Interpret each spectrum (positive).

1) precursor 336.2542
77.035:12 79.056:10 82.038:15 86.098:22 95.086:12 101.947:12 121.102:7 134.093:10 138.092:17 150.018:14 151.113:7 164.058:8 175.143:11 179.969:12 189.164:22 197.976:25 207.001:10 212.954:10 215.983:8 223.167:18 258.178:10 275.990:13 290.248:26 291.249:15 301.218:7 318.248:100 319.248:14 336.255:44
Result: Ion formula probably C20H34NO3+. It comes off at 222 s.

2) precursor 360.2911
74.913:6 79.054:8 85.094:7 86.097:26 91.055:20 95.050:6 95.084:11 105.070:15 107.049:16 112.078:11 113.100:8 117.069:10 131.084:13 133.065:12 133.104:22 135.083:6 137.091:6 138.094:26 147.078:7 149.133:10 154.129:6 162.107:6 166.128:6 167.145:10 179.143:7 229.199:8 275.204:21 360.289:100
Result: Ion formula probably C23H38NO2+. It comes off at 258 s.

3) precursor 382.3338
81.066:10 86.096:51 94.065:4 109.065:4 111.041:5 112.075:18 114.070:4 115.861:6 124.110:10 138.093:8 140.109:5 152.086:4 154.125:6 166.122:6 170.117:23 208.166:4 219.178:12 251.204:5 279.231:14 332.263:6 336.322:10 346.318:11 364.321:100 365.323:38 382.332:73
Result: Ion C23H44NO3+, likely [M+H]+ of C23H43NO3; structure open. It comes off at 261 s.

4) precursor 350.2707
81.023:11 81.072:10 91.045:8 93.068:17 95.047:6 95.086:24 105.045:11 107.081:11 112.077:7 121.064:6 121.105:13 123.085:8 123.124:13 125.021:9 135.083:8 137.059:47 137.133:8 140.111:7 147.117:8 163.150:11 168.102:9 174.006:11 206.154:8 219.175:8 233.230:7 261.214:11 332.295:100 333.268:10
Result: Ion formula probably C21H36NO3+. Much of the strong signal is not assigned to this ion. It comes off at 267 s.

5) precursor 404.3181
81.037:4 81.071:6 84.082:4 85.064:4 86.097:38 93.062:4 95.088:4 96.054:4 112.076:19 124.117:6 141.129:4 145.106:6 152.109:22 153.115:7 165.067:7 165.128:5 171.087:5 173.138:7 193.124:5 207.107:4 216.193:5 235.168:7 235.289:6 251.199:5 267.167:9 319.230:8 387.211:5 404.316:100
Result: Ion formula probably C25H42NO3+. This scan alone may not settle the call. It comes off at 258 s.

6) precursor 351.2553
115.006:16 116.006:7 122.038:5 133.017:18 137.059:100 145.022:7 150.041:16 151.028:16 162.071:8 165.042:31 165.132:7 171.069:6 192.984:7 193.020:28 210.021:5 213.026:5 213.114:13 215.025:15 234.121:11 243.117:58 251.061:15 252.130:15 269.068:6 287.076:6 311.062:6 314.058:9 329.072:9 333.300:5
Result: Ion formula probably C21H35O4+. Much of the strong signal is not assigned to this ion. It comes off at 241 s.

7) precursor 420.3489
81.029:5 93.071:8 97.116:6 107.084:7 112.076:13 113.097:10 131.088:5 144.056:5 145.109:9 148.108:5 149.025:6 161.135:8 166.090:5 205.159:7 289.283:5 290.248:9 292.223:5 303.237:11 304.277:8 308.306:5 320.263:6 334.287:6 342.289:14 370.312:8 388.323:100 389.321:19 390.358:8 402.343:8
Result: Ion formula probably C26H46NO3+. It comes off at 271 s.

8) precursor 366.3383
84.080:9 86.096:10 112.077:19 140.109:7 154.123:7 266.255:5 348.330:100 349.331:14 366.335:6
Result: A weak lead: FA 18:1;O amide of piperidine, C23H43NO2, [M+H]+. It comes off at 269 s.

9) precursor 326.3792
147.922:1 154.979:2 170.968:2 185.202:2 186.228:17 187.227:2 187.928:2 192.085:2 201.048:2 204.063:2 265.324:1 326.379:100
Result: Ion formula probably C22H48N+. This scan alone may not settle the call. It comes off at 251 s.

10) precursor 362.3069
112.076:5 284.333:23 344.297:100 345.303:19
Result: Ion formula probably C23H40NO2+. This scan alone may not settle the call. It comes off at 252 s.

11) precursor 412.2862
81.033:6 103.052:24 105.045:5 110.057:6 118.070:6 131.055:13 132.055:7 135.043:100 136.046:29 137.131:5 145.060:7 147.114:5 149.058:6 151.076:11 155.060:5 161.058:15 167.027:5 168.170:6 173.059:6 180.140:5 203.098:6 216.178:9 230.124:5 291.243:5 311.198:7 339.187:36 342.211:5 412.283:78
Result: Ion formula C26H38NO3+; adduct and structure open. It comes off at 292 s.

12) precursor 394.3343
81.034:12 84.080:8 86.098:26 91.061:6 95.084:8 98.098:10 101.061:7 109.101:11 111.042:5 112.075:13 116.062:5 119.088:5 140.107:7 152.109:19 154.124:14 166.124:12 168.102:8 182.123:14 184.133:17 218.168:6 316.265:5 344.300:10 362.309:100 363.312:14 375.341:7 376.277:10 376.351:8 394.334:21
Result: Ion formula probably C24H44NO3+. It comes off at 269 s.

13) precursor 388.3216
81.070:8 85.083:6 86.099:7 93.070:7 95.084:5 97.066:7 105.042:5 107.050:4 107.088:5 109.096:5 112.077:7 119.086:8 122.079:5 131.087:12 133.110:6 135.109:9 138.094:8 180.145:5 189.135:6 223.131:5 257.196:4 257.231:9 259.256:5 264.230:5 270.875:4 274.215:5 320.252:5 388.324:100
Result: Ion formula probably C25H42NO2+. It comes off at 310 s.

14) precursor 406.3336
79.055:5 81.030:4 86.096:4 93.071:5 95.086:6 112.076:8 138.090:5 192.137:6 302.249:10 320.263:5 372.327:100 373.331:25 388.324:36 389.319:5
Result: Ion formula probably C25H44NO3+. It comes off at 314 s.

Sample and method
Mass spectrometer: Maxis II HD Bruker q-TOF
Study design: A spectral library of natural product standards from the NIH NGC collection, analysed by untargeted LC-MS/MS in positive ionization mode. Each run is a pooled well of pure compounds from a 96-well plate, so there are no experimental groups to compare.
Run type: standard
Material: (5R)-5-hydroxy-1-(4-hydroxy-3-methoxyphenyl)tetradecan-3-one
Study: NIH NGC Natural Products 2406 Standards analyzed by untargeted LC-MS/MS in positive ionization mode - part 1
Accession: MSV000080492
